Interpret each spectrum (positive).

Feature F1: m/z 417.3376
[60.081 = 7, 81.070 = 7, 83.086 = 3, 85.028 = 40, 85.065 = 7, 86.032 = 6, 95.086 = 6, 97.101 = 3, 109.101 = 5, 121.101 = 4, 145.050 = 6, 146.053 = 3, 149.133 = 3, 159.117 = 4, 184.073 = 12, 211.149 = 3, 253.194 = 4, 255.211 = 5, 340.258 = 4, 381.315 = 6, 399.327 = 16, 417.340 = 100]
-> Losses from the precursor: H2O to 399.327. Small ions: 159.117 C12H15+, 149.133 C11H17+, 145.050 C6H9O4+, 121.101 C9H13+, 109.101 C8H13+, 97.101 C7H13+, 95.086 C7H11+, 85.065 C5H9O+, 85.028 C4H5O2+, 83.086 C6H11+, 81.070 C6H9+, 60.081 C3H10N+. Commonly read as 85.028 (the acylcarnitine marker), though other structures fit. Retention time: 13.7 min.

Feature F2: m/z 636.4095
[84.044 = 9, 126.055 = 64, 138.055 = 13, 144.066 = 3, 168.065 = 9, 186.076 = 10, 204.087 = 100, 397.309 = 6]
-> Ion formula probably C35H58NO9+. Another ion of the same compound would help confirm this. Retention time: 13.7 min.
Peak formulas, by exact mass: 397.309 C27H41O2+; 204.087 C8H14NO5+; 186.076 C8H12NO4+; 168.065 C8H10NO3+; 138.055 C7H8NO2+; 126.055 C6H8NO2+; 84.044 C4H6NO+

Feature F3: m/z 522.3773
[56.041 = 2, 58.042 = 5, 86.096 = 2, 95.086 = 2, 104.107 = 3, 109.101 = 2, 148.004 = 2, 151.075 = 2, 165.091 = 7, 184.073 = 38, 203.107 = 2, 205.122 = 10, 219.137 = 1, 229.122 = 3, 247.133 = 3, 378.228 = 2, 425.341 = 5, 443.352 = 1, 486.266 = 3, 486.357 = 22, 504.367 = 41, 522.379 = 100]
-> Losses from the precursor: H2O to 504.367, 2 H2O to 486.357. Small ions: 104.107 C5H14NO+. Retention time: 13.7 min.

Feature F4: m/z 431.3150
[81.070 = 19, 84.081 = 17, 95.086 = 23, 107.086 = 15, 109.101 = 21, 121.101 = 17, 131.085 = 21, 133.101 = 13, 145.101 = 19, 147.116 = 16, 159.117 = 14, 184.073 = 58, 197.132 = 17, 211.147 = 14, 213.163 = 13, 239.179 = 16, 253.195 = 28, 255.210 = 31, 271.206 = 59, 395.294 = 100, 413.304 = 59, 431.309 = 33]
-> Losses from the precursor: H2O to 413.304, 2 H2O to 395.294. Small ions: 159.117 C12H15+, 147.116 C11H15+, 145.101 C11H13+, 133.101 C10H13+, 131.085 C10H11+, 121.101 C9H13+, 109.101 C8H13+, 107.086 C8H11+, 95.086 C7H11+, 84.081 C5H10N+, 81.070 C6H9+. Commonly read as 84.081 (lysine or pipecolate immonium), though other structures fit. Retention time: 13.7 min.

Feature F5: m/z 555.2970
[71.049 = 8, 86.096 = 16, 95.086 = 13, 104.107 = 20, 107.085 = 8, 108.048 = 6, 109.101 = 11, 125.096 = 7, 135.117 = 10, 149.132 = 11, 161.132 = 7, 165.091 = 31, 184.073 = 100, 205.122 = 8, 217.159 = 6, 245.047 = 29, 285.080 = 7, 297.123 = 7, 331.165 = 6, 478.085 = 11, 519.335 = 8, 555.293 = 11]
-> Small ions: 161.132 C12H17+, 149.132 C11H17+, 135.117 C10H15+, 125.096 C8H13O+, 109.101 C8H13+, 107.085 C8H11+, 104.107 C5H14NO+, 95.086 C7H11+, 86.096 C5H12N+, 71.049 C4H7O+. Commonly read as 104.107 (choline), though other structures fit. Retention time: 13.8 min.

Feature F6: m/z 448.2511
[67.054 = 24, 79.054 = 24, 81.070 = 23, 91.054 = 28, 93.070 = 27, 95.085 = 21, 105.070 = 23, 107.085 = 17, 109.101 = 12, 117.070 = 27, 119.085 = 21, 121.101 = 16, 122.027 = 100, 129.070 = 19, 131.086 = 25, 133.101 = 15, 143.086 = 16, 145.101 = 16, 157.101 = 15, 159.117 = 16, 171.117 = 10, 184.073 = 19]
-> Ion formula probably C25H38NO4S+. Retention time: 13.8 min.
Peak formulas, by exact mass: 184.073 C9H12O4+•; 171.117 C13H15+; 159.117 C12H15+; 157.101 C12H13+; 145.101 C11H13+; 143.086 C11H11+; 133.101 C10H13+; 131.086 C10H11+; 129.070 C10H9+; 122.027 C3H8NO2S+; 121.101 C9H13+; 119.085 C9H11+; 117.070 C9H9+; 109.101 C8H13+; 107.085 C8H11+; 105.070 C8H9+; 95.085 C7H11+; 93.070 C7H9+; 91.054 C7H7+; 81.070 C6H9+; 79.054 C6H7+; 67.054 C5H7+

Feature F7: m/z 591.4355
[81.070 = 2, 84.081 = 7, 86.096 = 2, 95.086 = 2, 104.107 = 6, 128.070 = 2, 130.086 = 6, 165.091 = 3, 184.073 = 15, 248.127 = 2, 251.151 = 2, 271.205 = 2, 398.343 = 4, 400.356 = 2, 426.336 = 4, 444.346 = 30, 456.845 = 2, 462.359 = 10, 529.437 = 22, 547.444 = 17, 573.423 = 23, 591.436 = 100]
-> Small ions: 130.086 C6H12NO2+, 128.070 C6H10NO2+, 104.107 C5H14NO+, 95.086 C7H11+, 86.096 C5H12N+, 84.081 C5H10N+, 81.070 C6H9+. Commonly read as 104.107 (choline), 84.081 (lysine or pipecolate immonium), though other structures fit. Retention time: 13.8 min.

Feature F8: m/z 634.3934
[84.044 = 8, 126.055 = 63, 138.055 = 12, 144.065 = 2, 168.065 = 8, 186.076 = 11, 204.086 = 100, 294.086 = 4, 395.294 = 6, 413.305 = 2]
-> Ion formula probably C35H56NO9+. Retention time: 13.8 min.
Possible structures for C35H55NO9 [M+H]+ (probability): 0.12 CC(=O)NC1C(OC2CCC3(C)C(CCC4C3CC(=O)C3(C)C4CC4OC5(CCC(C)CO5)C(C)C43)C2)OC(CO)C(O)C1O; 0.06 CC(=O)NC1C(OC2CCC3(C)C(=CCC4C3CCC3(C)C4CC4OC5(CCC(C)CO5)C(C)C43O)C2)OC(CO)C(O)C1O (in silico); 0.82 none of these
Peak formulas, by exact mass: 395.294 C27H39O2+; 204.086 C8H14NO5+; 186.076 C8H12NO4+; 168.065 C8H10NO3+; 138.055 C7H8NO2+; 126.055 C6H8NO2+; 84.044 C4H6NO+

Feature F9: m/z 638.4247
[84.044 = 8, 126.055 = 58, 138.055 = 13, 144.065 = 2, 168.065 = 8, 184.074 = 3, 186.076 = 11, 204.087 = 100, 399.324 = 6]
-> Ion C35H60NO9+, likely [M+H]+ of C35H59NO9; structure open. Retention time: 13.8 min.
Possible structures for C35H59NO9 [M+H]+ (probability): 0.09 CC(=O)NC1C(OC2CC3CC(O)CCC3(C)C3CCC4(C)C(C(C)CCCC(C)C(=O)O)CCC4C23)OC(CO)C(O)C1O (in silico); 0.03 CC(=O)NC1C(OC2CCC3(C)C(C2)CC(O)C2C3CCC3(C)C(C(C)CCCC(C)C(=O)O)CCC23)OC(CO)C(O)C1O (in silico); 0.88 none of these
Peak formulas, by exact mass: 399.324 C27H43O2+; 204.087 C8H14NO5+; 186.076 C8H12NO4+; 168.065 C8H10NO3+; 138.055 C7H8NO2+; 126.055 C6H8NO2+; 84.044 C4H6NO+

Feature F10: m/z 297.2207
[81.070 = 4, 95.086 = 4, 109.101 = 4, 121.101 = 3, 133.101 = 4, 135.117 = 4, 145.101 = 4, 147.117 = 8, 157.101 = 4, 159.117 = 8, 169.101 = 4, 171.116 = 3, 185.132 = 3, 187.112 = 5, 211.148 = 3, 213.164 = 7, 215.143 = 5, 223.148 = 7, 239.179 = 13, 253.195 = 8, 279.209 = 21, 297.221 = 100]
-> The ion is C21H29O+. Class: Steroids and steroid derivatives. Retention time: 13.8 min.
Peak formulas, by exact mass: 297.221 C21H29O+ (precursor); 253.195 C19H25+ loss of C2H4O; 239.179 C18H23+ loss of C3H6O; 223.148 C17H19+ loss of C4H10O; 215.143 C15H19O+ loss of C6H10; 213.164 C16H21+ loss of C5H8O; 211.148 C16H19+ loss of C5H10O; 187.112 C13H15O+; 185.132 C14H17+; 171.116 C13H15+; 169.101 C13H13+; 159.117 C12H15+; 157.101 C12H13+; 147.117 C11H15+; 145.101 C11H13+; 135.117 C10H15+; 133.101 C10H13+; 121.101 C9H13+; 109.101 C8H13+; 95.086 C7H11+; 81.070 C6H9+

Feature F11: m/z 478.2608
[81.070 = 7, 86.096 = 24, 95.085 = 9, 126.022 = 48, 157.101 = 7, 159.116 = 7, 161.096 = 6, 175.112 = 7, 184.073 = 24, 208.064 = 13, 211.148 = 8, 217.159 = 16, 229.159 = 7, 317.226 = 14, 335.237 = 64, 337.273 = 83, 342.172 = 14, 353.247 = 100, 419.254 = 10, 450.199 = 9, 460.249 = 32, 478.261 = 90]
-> Ion C26H40NO5S+, likely [M+H]+ of C26H39NO5S; structure open. Class: Steroids and steroid derivatives. Retention time: 13.8 min.
Possible structures (probability): 0.19 CC(CCC(=O)NCCS(=O)(=O)O)C1CCC2C3C=CC4=CC(=O)CCC4(C)C3CCC12C as [M+H]+ (in silico); 0.06 CC(CCC(=O)NCCS(=O)(=O)O)C1CCC2C3C(O)CC4=CC(=O)CCC4(C)C3CCC12C as [M+H-H2O]+; 0.75 none of these
Peak formulas, by exact mass: 478.261 C26H40NO5S+ (precursor); 353.247 C24H33O2+; 342.172 C17H28NO4S+; 337.273 C21H37O3+; 335.237 C24H31O+; 317.226 C24H29+; 229.159 C16H21O+; 217.159 C15H21O+; 211.148 C16H19+; 208.064 C7H14NO4S+; 184.073 C9H12O4+•; 175.112 C12H15O+; 161.096 C11H13O+; 159.116 C12H15+; 157.101 C12H13+; 126.022 C2H8NO3S+; 95.085 C7H11+; 86.096 C5H12N+; 81.070 C6H9+

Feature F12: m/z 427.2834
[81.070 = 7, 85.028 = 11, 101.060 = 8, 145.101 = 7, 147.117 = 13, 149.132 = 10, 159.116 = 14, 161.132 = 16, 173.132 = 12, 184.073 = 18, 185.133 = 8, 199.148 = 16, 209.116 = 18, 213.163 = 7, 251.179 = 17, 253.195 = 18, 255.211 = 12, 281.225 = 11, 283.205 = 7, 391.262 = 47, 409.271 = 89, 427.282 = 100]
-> Ion formula probably C27H39O4+. Retention time: 13.8 min.
Peak formulas, by exact mass: 427.282 C27H39O4+ (precursor); 391.262 C27H35O2+ loss of 2 H2O; 283.205 C20H27O+; 255.211 C19H27+; 253.195 C19H25+; 251.179 C19H23+; 213.163 C16H21+; 209.116 C12H17O3+; 199.148 C15H19+; 185.133 C14H17+; 184.073 C9H12O4+•; 173.132 C13H17+; 161.132 C12H17+; 159.116 C12H15+; 149.132 C11H17+; 147.117 C11H15+; 145.101 C11H13+; 101.060 C5H9O2+; 85.028 C4H5O2+; 81.070 C6H9+

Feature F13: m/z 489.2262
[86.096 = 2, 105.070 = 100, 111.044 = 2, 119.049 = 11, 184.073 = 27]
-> Ranked ion formulas (unconfirmed): C30H33O6+ 0.83; C22H37N2O8S+ 0.15. Assuming C30H33O6+: fragments: 119.049 C8H7O+, 105.070 C8H9+. Retention time: 13.8 min.

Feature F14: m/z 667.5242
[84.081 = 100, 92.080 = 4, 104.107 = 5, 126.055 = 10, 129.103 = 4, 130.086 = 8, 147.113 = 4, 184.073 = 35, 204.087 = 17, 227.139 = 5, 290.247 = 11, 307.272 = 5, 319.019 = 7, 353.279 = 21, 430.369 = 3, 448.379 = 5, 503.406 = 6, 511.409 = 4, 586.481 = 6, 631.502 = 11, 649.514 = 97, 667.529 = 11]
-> Losses from the precursor: H2O to 649.514, 2 H2O to 631.502. Small ions: 130.086 C6H12NO2+, 126.055 C6H8NO2+, 84.081 C5H10N+. Commonly read as 84.081 (lysine or pipecolate immonium), though other structures fit. Retention time: 13.8 min.

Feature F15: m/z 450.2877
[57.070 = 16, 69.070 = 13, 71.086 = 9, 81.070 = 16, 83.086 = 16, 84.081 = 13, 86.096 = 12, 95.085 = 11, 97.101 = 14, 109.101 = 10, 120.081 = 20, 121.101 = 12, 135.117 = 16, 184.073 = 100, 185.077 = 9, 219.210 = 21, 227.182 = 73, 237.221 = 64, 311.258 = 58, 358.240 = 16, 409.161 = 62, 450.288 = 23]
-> Ranked ion formulas (unconfirmed): C22H44NO6S+ 0.74. Assuming C22H44NO6S+: fragments: 358.240 C19H36NO3S+, 311.258 C19H35O3+, 237.221 C16H29O+, 227.182 C14H27S+, 219.210 C16H27+, 135.117 C10H15+, 121.101 C9H13+, 120.081 C8H10N+, 109.101 C8H13+, 97.101 C7H13+, 95.085 C7H11+, 86.096 C5H12N+, 84.081 C5H10N+, 83.086 C6H11+, 81.070 C6H9+, 71.086 C5H11+, 69.070 C5H9+, 57.070 C4H9+. Retention time: 13.8 min.

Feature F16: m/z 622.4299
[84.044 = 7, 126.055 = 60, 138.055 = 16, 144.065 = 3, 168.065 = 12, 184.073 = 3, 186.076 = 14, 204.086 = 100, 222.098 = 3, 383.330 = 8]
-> Ion C35H60NO8+, likely [M+H]+ of C35H59NO8; structure open. Class: Steroids and steroid derivatives. Retention time: 13.9 min.
Peak formulas, by exact mass: 383.330 C27H43O+; 204.086 C8H14NO5+; 186.076 C8H12NO4+; 168.065 C8H10NO3+; 138.055 C7H8NO2+; 126.055 C6H8NO2+; 84.044 C4H6NO+

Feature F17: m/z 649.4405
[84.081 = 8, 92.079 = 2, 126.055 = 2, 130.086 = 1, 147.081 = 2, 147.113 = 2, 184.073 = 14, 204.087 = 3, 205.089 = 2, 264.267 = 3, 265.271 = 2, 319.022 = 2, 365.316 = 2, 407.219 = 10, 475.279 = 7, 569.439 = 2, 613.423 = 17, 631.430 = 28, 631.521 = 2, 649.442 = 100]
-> Losses from the precursor: H2O to 631.430. Ranked ion formulas (unconfirmed): C36H61N2O8+ 0.69. If right, neutral C36H60N2O8, [M+H]+. Assuming C36H61N2O8+: peaks explained: 631.430 C36H59N2O7+, 613.423 C36H57N2O6+, 475.279 C26H39N2O6+, 407.219 C21H31N2O6+, 365.316 C22H41N2O2+, 204.087 C8H14NO5+, 147.113 C6H15N2O2+, 147.081 C10H11O+, 130.086 C6H12NO2+, 126.055 C6H8NO2+, 84.081 C5H10N+. Retention time: 13.9 min.

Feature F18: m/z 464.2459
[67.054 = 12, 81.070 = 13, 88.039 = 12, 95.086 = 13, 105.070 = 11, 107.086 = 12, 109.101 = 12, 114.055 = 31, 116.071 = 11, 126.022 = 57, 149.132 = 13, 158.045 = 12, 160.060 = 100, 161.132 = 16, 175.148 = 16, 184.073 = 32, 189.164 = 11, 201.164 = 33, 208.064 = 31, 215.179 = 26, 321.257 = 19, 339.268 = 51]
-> Ranked ion formulas (unconfirmed): C25H38NO5S+ 0.83. Assuming C25H38NO5S+: assigned ions: 339.268 C24H35O+, 321.257 C24H33+, 215.179 C16H23+, 208.064 C7H14NO4S+, 201.164 C15H21+, 189.164 C14H21+, 175.148 C13H19+, 161.132 C12H17+, 160.060 C6H10NO4+, 158.045 C6H8NO4+, 149.132 C11H17+, 126.022 C2H8NO3S+, 116.071 C5H10NO2+, 114.055 C5H8NO2+, 109.101 C8H13+, 107.086 C8H11+, 105.070 C8H9+, 95.086 C7H11+, 88.039 C3H6NO2+, 81.070 C6H9+, 67.054 C5H7+. Retention time: 13.9 min.

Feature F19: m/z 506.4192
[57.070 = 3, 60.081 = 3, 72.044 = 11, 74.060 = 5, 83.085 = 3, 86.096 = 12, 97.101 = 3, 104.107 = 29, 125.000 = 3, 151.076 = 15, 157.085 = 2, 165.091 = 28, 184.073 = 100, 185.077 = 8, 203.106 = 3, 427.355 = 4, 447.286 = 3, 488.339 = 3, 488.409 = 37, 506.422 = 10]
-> Losses from the precursor: H2O to 488.409. Small ions: 151.076 C9H11O2+, 104.107 C5H14NO+, 86.096 C5H12N+, 72.044 C3H6NO+. Commonly read as 104.107 (choline), though other structures fit. Retention time: 13.9 min.

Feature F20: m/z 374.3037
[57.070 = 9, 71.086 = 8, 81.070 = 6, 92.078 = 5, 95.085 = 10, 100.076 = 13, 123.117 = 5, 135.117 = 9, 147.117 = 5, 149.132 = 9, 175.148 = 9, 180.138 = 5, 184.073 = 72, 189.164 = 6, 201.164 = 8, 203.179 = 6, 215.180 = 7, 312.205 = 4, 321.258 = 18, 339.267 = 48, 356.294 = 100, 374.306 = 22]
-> Losses from the precursor: H2O to 356.294, H2O + NH3 to 339.267. Small ions: 149.132 C11H17+, 147.117 C11H15+, 135.117 C10H15+, 100.076 C5H10NO+, 95.085 C7H11+, 81.070 C6H9+, 71.086 C5H11+, 57.070 C4H9+. Retention time: 13.9 min.

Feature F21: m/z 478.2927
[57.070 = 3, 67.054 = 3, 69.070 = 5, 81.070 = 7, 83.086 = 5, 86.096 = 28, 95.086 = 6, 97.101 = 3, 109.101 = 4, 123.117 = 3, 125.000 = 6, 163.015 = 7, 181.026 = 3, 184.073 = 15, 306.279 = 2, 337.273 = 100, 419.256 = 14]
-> Ion formula probably C23H45NO7P+. Class: Glycerophospholipids. Retention time: 14.0 min.
Peak formulas, by exact mass: 419.256 C21H40O6P+ loss of C2H5NO; 337.273 C21H37O3+; 184.073 C5H15NO4P+; 163.015 C5H8O4P+; 125.000 C2H6O4P+; 109.101 C8H13+; 95.086 C7H11+; 86.096 C5H12N+; 83.086 C6H11+; 81.070 C6H9+; 69.070 C5H9+

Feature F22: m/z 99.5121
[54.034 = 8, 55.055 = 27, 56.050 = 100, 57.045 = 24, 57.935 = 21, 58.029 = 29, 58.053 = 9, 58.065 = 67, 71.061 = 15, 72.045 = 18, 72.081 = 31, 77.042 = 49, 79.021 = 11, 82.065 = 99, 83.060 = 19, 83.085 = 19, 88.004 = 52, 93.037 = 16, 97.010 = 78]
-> No annotation. Retention time: 14.1 min.

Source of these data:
Sample origin: Homo sapiens
Material: meconium
Method: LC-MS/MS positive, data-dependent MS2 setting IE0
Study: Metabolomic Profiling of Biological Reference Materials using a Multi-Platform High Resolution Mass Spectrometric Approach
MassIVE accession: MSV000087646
